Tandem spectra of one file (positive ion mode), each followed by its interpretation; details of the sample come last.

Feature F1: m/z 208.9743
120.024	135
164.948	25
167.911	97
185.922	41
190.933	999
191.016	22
Likely inorganic or metal-containing ion. (p = 0.80). Observed at 11.2 min.

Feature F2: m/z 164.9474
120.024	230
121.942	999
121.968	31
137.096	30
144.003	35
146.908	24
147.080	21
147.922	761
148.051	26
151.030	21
Likely inorganic or metal-containing ion. (p = 0.80). Observed at 9.8 min.

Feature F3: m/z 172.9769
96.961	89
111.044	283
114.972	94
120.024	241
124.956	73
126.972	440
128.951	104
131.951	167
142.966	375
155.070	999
Reads as iron adduct ion (FeC4H7NO3+). (p = 0.94). Observed at 11.2 min.

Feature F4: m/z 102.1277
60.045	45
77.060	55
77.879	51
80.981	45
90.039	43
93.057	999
Ion formula C6H16N+; adduct and structure open. Much of the strong signal is not assigned to this ion. Observed at 7.3 min.

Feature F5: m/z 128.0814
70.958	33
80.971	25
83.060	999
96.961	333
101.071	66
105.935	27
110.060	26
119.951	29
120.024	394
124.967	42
Neutral losses: CH3NO to 83.060. Fragments with one fitting formula: 101.071 C4H9N2O+, 83.060 C4H7N2+. Observed at 11.9 min.

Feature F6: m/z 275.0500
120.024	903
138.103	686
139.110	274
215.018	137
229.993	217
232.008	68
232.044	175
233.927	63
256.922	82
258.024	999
Neutral losses: NH3 to 258.024, HNCO to 232.044, C2H7N to 229.993. Observed at 6.7 min.

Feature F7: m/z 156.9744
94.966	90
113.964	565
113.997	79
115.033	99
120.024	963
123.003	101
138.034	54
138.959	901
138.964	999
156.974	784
Likely inorganic or metal-containing ion. (p = 0.80). Observed at 7.1 min.

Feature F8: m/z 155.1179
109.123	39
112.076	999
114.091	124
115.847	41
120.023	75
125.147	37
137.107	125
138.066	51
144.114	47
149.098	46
Ion formula probably C8H15N2O+. This spectrum alone may not be enough to confirm it. (p = 0.84). Observed at 3.9 min.
Peaks: 137.107: C8H13N2+ (loss of H2O) | 114.091: C6H12NO+ (loss of C2H3N) | 112.076: C6H10NO+ (loss of C2H5N)

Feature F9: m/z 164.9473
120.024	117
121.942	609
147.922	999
Likely inorganic or metal-containing ion. (p = 0.80). Observed at 11.3 min.

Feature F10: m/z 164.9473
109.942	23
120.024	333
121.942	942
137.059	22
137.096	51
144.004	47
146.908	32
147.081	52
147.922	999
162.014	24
Likely inorganic or metal-containing ion. (p = 0.80). Observed at 10.6 min.

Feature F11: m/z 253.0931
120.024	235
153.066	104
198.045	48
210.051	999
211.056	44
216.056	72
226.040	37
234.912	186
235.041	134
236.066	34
Likely formula C10H12N4O4 ([M+H]+, ion C10H13N4O4+). (p = 0.72). Observed at 9.5 min.
Peaks: 210.051: C8H8N3O4+ (loss of C2H5N) | 153.066: C7H9N2O2+

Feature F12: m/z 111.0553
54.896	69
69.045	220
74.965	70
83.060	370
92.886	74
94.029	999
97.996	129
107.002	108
Likely formula C5H6N2O ([M+H]+, ion C5H7N2O+). (p = 0.87). Observed at 10.7 min.
Peaks: 94.029: C5H4NO+ (loss of NH3) | 83.060: C4H7N2+ (loss of CO) | 69.045: C3H5N2+ (loss of C2H2O)

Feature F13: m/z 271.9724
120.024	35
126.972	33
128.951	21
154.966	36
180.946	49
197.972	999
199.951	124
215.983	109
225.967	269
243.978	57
Likely inorganic or metal-containing ion. (p = 0.80). Observed at 9.5 min.

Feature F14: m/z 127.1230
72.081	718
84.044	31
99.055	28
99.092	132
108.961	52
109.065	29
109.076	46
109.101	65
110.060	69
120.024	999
Likely formula C7H14N2 ([M+H]+, ion C7H15N2+). Much of the strong signal is not assigned to this ion. Observed at 7.5 min.

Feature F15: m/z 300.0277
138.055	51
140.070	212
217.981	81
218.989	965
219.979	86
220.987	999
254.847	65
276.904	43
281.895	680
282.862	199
Likely inorganic or metal-containing ion. (p = 0.80). Observed at 5.8 min.

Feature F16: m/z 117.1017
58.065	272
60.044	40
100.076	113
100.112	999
Likely formula C5H12N2O ([M+H]+, ion C5H13N2O+). Much of the strong signal is not assigned to this ion. Observed at 12.3 min.

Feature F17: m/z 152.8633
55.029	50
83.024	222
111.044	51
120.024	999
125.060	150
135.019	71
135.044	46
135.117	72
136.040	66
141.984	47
No annotation. Observed at 8.7 min.

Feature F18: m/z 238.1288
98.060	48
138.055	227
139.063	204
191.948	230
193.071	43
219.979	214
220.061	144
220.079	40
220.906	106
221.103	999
Ranked ion formulas (unconfirmed): C9H20NO6+, score 0.37. Neutral losses: NH3 to 221.103. Observed at 5.9 min.

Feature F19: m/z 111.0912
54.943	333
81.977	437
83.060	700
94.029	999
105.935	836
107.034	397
Ion formula probably C6H11N2+. Much of the strong signal is not assigned to this ion. Observed at 12.1 min.

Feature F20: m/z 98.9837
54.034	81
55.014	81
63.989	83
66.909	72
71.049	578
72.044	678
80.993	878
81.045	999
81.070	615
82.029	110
Unknown. Observed at 1.5 min.

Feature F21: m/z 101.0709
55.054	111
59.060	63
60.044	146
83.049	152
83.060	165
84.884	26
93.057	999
Ion formula probably C4H9N2O+. This spectrum alone may not be enough to confirm it. Much of the strong signal is not assigned to this ion. Observed at 1.2 min.

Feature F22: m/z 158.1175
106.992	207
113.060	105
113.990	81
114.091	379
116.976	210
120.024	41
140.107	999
Likely formula C8H15NO2 ([M+H]+, ion C8H16NO2+). (p = 0.89). Observed at 3.0 min.
Peaks: 140.107: C8H14NO+ (loss of H2O) | 114.091: C6H12NO+ (loss of C2H4O) | 113.060: C6H9O2+ (loss of C2H7N)

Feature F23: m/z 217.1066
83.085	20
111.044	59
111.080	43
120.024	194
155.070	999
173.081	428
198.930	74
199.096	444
Ion formula probably C10H17O5+. This spectrum alone may not be enough to confirm it. (p = 0.80). Observed at 1.3 min.
Peaks: 199.096: C10H15O4+ (loss of H2O) | 173.081: C8H13O4+ (loss of C2H4O) | 155.070: C8H11O3+ (loss of C2H6O2) | 111.080: C7H11O+ | 111.044: C6H7O2+
Possible structures (probability): bis(2-hydroxyethyl) hexanedioate, O=C(CCCCC(=O)OCCO)OCCO as [M+H-H2O]+, p=0.10 | Lactone G (AA-DEG), O=C1CCCCC(=O)OCCOCCO1 as [M+H]+, p=0.10 | 6-[2-(2-hydroxyethoxy)ethoxy]-6-oxohexanoic acid, O=C(O)CCCCC(=O)OCCOCCO as [M+H-H2O]+, p=0.07 | not listed, p=0.73

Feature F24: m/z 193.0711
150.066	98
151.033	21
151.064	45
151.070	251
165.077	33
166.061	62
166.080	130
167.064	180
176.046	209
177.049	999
Ion formula C8H9N4O2+; adduct and structure open. A better scan would help confirm this. Much of the strong signal is not assigned to this ion. Observed at 6.2 min.

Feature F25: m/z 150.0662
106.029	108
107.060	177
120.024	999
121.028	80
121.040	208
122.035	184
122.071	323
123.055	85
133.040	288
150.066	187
Likely formula C7H7N3O ([M+H]+, ion C7H8N3O+). (p = 0.91). Observed at 7.8 min.
Peaks: 150.066: C7H8N3O+ (precursor) | 133.040: C7H5N2O+ (loss of NH3) | 123.055: C6H7N2O+ (loss of HCN) | 122.071: C6H8N3+ (loss of CO) | 122.035: C5H4N3O+ (loss of C2H4) | 121.040: C6H5N2O+ (loss of CH3N) | 107.060: C6H7N2+ (loss of HNCO) | 106.029: C6H4NO+ (loss of CH4N2)

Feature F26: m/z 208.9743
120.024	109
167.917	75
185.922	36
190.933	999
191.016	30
Likely inorganic or metal-containing ion. (p = 0.80). Observed at 11.7 min.

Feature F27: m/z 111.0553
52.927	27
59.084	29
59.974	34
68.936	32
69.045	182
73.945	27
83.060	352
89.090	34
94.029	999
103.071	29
Likely formula C5H6N2O ([M+H]+, ion C5H7N2O+). (p = 0.87). Observed at 10.1 min.
Peaks: 94.029: C5H4NO+ (loss of NH3) | 83.060: C4H7N2+ (loss of CO) | 69.045: C3H5N2+ (loss of C2H2O)

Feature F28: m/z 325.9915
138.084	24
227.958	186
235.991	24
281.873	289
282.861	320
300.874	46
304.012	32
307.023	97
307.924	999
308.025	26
Likely inorganic or metal-containing ion. (p = 0.80). Observed at 5.9 min.

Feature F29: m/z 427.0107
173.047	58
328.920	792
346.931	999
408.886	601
Likely inorganic or metal-containing ion. (p = 0.80). Observed at 5.0 min.

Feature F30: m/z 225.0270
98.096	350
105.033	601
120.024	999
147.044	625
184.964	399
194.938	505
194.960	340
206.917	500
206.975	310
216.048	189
Unassigned. Observed at 9.1 min.

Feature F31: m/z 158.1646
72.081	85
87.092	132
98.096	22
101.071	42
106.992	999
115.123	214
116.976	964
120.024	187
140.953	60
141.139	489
Ion formula probably C8H20N3+. Much of the strong signal is not assigned to this ion. Observed at 12.2 min.

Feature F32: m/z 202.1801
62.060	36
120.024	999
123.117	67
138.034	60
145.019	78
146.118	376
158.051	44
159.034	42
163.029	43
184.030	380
Likely formula C11H23NO2 ([M+H]+, ion C11H24NO2+). Much of the strong signal is not assigned to this ion. Observed at 6.7 min.

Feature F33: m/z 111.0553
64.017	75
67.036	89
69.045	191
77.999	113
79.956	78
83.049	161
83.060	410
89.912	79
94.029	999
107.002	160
Likely formula C5H6N2O ([M+H]+, ion C5H7N2O+). (p = 0.86). Observed at 9.0 min.
Peaks: 94.029: C5H4NO+ (loss of NH3) | 83.060: C4H7N2+ (loss of CO) | 69.045: C3H5N2+ (loss of C2H2O) | 64.017: C4H2N+ (loss of CH5NO)

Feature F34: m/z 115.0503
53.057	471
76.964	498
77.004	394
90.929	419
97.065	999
Likely formula C4H6N2O2 ([M+H]+, ion C4H7N2O2+). Much of the strong signal is not assigned to this ion. Observed at 9.5 min.

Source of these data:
Source given for the study: environmental samples
Acquired on: LTQ Orbitrap Velos Pro
Preparation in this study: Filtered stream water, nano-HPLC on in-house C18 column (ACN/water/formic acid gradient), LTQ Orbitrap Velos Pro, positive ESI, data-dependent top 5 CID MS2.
Study design: Stream water from hydraulic-fracturing-impacted and unimpacted streams was amended with the biocide DBNPA and incubated in microcosms. The study looks for DBNPA degradation products and brominated by-products over time in biotic and abiotic microcosms.
Treatment: DBNPA biocide
Microcosm type: abiotic
Material: stream water
Time: day 21
Health: hydraulic fracturing impacted
Setting: Alex Branch stream
Project: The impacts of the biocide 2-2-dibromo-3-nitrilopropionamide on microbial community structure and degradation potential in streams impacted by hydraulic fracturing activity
